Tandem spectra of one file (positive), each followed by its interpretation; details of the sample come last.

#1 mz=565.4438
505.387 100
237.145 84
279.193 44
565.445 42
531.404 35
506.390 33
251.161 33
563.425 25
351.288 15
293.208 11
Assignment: Tentative formulas, best first: C32H62NaO6+ 0.09. Eluted at 6.5 min.

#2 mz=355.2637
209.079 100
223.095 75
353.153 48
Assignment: Best ion formula, uncertain: C24H35O2+. Possibly formed in the source. Eluted at 6.8 min.

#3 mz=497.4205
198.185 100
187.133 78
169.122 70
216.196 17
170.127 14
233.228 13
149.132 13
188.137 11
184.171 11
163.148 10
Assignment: Best ion formula, uncertain: C30H57O5+. Eluted at 6.8 min.

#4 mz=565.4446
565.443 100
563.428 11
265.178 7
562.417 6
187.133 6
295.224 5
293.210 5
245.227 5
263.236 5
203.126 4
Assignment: Unknown. Eluted at 6.9 min.

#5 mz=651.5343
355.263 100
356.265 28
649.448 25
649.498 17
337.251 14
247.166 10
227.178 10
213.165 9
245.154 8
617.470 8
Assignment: Best ion formula, uncertain: C43H71O4+. Eluted at 7.3 min.
Fragment ions: 355.263 C24H35O2+; 337.251 C24H33O+; 227.178 C17H23+

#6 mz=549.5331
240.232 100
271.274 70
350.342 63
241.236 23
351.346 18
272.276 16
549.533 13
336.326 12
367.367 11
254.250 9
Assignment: Tentative formulas, best first: C35H69N2O2+ 0.15. Eluted at 7.3 min.

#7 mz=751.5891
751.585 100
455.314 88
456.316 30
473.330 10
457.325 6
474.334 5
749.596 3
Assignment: [M+Na]+ of C46H80O6; probably CCCCCCCCC=CCCCCCCCCCCCC(=O)OC1CCC2(C)C(C1)CC(O)C1C2CC(O)C2(C)C(C(C)CCC(=O)O)CCC12 or a near isomer. Class: Steroids and steroid derivatives. Another ion of the same compound would help confirm this. Eluted at 7.7 min.

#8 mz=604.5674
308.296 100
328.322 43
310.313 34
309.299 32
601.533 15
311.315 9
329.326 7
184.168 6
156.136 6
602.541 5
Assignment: Best ion formula, uncertain: C39H74NO3+. Eluted at 9.1 min.
Fragment ions: 328.322 C20H42NO2+; 308.296 C20H38NO+; 184.168 C11H22NO+

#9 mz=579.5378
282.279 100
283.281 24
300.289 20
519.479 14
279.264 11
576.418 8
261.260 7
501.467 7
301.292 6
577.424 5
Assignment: Best ion formula, uncertain: C37H71O4+. A better scan would help confirm this. Some main peaks are unassigned, so the spectrum may be mixed. Eluted at 9.2 min.

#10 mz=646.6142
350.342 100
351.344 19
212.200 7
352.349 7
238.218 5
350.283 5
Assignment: Best ion formula, uncertain: C42H80NO3+. Eluted at 9.2 min.
Fragment ions: 350.342 C23H44NO+; 212.200 C13H26NO+

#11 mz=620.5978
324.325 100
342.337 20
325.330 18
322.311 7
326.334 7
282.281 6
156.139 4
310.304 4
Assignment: Tentative formulas, best first: C40H78NO3+ 0.80. Top candidate: [M+H]+ of C40H77NO3. Under C40H78NO3+: peaks explained: 342.337 C21H44NO2+, 324.325 C21H42NO+, 322.311 C21H40NO+, 156.139 C9H18NO+. Eluted at 10.2 min.

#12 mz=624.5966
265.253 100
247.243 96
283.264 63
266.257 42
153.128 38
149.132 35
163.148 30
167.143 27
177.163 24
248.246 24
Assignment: Small ions: 167.143 C11H19O+, 163.148 C12H19+, 153.128 C10H17O+. Eluted at 10.9 min.

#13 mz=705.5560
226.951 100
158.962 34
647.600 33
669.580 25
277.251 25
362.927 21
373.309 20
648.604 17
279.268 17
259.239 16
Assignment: Precursor loses HCl to 669.580. Eluted at 11.1 min.

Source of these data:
MS platform: maXis
Sample metadata: material: synthetic acyl ester mixture with fatty acid C19:1; method: LC-MS/MS, maXis Q-ToF, positive mode; run type: standard
Study: Synthetic mixtures of acyl esters
